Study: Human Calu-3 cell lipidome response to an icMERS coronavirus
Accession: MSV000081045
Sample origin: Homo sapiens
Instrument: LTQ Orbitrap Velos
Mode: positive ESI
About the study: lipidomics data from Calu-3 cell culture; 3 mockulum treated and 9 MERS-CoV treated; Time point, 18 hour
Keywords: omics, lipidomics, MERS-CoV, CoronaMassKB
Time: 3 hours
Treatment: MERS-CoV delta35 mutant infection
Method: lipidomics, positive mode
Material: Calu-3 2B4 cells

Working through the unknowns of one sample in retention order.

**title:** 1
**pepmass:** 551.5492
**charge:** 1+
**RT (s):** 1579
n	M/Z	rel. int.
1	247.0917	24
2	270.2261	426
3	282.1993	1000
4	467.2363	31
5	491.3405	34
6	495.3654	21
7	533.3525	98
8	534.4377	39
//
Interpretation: The ion is C35H71N2O2+. A better scan would help confirm this.

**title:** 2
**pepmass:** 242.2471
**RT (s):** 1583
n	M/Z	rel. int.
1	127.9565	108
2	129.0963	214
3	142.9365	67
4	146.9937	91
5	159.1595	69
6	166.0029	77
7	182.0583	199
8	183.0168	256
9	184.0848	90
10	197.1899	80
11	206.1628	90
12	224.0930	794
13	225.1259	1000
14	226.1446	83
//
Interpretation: Tentative composition C15H32NO+. A better scan would help confirm this.

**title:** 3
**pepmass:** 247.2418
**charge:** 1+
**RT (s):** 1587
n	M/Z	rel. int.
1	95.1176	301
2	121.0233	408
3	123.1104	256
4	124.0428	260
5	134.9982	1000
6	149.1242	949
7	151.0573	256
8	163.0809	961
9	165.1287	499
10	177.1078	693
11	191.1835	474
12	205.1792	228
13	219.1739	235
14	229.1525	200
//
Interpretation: The ion is C18H31+. A better scan would help confirm this. Some main peaks are unassigned, so the spectrum may be mixed.

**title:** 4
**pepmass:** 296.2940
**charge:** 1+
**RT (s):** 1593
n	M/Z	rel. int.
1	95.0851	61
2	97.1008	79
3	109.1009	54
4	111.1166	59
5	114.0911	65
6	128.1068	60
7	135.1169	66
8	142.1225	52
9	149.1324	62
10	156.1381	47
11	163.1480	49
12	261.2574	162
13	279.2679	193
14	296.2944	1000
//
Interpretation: Mass differences fit NH3 to 279.2679, H2O + NH3 to 261.2574. A weak lead: FA 19:1 amide, C19H37NO, [M+H]+. Estimated probability 0.69.

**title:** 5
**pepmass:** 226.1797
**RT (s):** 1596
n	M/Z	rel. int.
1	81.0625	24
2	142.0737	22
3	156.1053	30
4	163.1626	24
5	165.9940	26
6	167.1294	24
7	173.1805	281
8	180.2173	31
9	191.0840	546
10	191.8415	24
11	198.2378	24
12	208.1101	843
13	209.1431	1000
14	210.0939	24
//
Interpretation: The ion is C13H24NO2+. A better scan would help confirm this. Some main peaks are unassigned, so the spectrum may be mixed.

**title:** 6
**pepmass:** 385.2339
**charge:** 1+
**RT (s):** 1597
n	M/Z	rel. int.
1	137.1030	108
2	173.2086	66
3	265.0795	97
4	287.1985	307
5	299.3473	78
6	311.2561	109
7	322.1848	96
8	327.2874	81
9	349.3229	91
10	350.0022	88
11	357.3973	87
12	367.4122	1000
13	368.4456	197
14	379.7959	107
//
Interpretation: The ion is C22H34NaO4+. A better scan would help confirm this.

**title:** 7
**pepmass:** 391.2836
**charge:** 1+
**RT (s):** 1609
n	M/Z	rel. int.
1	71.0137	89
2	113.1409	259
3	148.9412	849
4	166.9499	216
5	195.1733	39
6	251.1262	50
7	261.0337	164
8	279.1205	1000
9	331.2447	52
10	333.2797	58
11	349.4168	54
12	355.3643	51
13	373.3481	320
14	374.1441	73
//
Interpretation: Tentative composition C24H39O4+. Some main peaks are unassigned, so the spectrum may be mixed.

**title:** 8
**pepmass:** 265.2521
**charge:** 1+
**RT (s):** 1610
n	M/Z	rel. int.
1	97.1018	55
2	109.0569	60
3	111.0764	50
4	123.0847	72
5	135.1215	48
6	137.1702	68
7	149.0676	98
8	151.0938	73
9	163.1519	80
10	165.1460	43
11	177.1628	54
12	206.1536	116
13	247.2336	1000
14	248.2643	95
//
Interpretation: The ion is C18H33O+. A better scan would help confirm this. Some main peaks are unassigned, so the spectrum may be mixed.

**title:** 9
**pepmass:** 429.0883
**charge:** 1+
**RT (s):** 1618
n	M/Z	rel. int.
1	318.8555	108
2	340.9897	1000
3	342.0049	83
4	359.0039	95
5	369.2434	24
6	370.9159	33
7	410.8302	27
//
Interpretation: Reads as siloxane background ion. A better scan would help confirm this. Estimated probability 0.93.

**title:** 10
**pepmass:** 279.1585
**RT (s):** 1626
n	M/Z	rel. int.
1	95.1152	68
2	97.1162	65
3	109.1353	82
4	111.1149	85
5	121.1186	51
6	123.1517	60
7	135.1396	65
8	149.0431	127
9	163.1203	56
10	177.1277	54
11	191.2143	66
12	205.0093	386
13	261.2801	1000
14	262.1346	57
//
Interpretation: The ion is C16H23O4+. A better scan would help confirm this. Some main peaks are unassigned, so the spectrum may be mixed.

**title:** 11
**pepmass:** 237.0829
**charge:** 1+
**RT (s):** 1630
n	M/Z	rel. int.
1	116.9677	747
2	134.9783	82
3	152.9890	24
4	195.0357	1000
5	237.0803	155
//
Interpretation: Probably not a sample metabolite as such: calcium adduct ion, CaC8H21O3S+. Estimated probability 0.93.

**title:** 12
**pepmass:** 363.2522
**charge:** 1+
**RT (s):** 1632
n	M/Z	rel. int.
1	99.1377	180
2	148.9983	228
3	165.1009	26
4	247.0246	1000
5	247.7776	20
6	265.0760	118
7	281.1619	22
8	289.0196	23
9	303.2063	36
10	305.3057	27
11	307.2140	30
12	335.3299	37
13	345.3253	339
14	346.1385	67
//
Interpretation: Tentative composition C22H35O4+. A better scan would help confirm this. Some main peaks are unassigned, so the spectrum may be mixed.

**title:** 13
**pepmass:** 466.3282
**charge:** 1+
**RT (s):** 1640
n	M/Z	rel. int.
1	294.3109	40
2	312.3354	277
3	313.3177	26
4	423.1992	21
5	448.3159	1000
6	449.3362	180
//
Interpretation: The ion is C23H49NO6P+. A better scan would help confirm this.

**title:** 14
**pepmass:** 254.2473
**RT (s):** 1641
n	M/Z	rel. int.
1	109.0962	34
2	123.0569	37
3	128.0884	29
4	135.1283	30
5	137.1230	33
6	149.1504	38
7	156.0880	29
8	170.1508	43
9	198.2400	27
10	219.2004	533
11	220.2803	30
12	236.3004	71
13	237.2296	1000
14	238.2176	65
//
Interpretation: The ion is C16H32NO+. A better scan would help confirm this. Some main peaks are unassigned, so the spectrum may be mixed.

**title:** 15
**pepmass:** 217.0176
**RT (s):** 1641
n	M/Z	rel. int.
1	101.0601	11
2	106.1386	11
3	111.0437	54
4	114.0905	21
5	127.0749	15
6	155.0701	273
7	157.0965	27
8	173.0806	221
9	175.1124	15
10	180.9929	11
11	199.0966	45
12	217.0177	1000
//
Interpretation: By mass alone: 111.0437 C6H7O2+. No formula scored well. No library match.

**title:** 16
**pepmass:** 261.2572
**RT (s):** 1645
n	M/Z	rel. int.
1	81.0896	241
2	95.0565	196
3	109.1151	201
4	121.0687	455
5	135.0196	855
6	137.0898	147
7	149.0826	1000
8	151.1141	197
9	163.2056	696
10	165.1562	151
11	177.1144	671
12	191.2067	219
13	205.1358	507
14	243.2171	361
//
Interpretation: The ion is C19H33+. A better scan would help confirm this. Some main peaks are unassigned, so the spectrum may be mixed.

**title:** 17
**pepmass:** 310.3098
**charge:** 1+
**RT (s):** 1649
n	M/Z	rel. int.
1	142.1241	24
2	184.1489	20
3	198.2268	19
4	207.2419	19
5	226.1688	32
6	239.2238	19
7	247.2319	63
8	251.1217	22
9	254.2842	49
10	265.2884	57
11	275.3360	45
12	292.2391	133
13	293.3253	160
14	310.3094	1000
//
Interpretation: Mass differences fit CH3NO to 265.2884. Fragments: 265.2884 C19H37+, 254.2842 C17H36N+. Tentative composition C20H40NO+.

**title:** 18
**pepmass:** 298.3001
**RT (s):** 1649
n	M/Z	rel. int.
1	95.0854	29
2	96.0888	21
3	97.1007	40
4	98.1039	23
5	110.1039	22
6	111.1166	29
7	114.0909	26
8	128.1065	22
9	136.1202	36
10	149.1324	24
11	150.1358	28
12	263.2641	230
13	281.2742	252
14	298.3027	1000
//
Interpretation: Mass differences fit NH3 to 281.2742, H2O + NH3 to 263.2641. By mass alone: 97.1007 C7H13+, 95.0854 C7H11+. No formula scored well. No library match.

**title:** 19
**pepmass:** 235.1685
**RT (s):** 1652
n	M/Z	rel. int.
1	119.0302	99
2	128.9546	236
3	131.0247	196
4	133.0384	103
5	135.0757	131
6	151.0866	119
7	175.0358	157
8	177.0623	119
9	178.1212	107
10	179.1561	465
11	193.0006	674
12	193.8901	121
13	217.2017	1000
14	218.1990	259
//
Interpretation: No formula scored well. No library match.

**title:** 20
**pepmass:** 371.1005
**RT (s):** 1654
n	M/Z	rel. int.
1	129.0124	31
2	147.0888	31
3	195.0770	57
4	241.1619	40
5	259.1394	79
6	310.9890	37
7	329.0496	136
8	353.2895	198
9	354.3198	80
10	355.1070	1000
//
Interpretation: Reads as siloxane background ion. A better scan would help confirm this. Estimated probability 0.93.

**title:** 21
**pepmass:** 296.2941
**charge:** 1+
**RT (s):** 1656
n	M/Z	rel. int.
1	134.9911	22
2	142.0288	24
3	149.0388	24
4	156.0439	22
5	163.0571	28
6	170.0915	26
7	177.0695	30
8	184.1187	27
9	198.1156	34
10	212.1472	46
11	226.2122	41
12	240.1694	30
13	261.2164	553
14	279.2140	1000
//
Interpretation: The ion is C19H38NO+. A better scan would help confirm this. Some main peaks are unassigned, so the spectrum may be mixed.

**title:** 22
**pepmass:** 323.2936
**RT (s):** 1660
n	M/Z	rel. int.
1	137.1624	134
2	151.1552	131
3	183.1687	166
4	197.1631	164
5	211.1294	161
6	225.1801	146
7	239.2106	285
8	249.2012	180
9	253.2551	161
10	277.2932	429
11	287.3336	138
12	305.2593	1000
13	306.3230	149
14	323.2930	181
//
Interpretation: The ion is C21H39O2+. A better scan would help confirm this. Some main peaks are unassigned, so the spectrum may be mixed.

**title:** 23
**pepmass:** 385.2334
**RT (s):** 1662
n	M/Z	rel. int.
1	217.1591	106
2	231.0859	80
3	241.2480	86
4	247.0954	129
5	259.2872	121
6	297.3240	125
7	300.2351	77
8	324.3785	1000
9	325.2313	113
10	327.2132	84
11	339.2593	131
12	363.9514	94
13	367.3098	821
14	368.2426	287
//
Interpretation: Tentative composition C22H34NaO4+. A better scan would help confirm this.

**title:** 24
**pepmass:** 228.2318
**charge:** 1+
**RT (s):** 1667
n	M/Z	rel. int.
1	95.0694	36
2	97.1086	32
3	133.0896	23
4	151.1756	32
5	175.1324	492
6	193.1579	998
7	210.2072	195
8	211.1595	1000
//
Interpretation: Tentative composition C14H30NO+. A better scan would help confirm this. Some main peaks are unassigned, so the spectrum may be mixed.

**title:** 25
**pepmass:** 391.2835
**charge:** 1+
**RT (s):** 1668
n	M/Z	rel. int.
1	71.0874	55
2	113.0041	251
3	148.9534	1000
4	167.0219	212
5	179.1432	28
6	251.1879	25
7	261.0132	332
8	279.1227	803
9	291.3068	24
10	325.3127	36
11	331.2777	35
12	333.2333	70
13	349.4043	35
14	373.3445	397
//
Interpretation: Tentative composition C24H39O4+. Some main peaks are unassigned, so the spectrum may be mixed.

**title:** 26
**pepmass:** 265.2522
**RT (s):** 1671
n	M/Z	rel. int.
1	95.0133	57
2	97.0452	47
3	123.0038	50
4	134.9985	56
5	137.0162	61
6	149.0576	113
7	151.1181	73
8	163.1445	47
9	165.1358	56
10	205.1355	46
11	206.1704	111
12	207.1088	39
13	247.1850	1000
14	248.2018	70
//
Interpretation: The ion is C18H33O+. A better scan would help confirm this. Some main peaks are unassigned, so the spectrum may be mixed.

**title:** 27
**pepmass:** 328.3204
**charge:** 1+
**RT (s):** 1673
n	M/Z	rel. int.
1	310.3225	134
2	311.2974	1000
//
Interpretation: The ion is C20H42NO2+.

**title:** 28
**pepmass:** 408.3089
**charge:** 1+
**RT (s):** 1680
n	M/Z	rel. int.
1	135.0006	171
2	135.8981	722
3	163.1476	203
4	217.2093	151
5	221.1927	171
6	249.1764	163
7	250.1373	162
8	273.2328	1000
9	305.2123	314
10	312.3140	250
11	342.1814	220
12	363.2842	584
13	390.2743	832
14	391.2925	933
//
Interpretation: Tentative composition C24H42NO4+. A better scan would help confirm this. Some main peaks are unassigned, so the spectrum may be mixed.

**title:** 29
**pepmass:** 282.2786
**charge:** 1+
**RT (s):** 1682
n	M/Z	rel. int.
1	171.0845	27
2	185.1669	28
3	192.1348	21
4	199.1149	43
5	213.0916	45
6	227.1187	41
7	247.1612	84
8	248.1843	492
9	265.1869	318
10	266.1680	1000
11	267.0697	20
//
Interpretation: Tentative composition C18H36NO+. Some main peaks are unassigned, so the spectrum may be mixed.
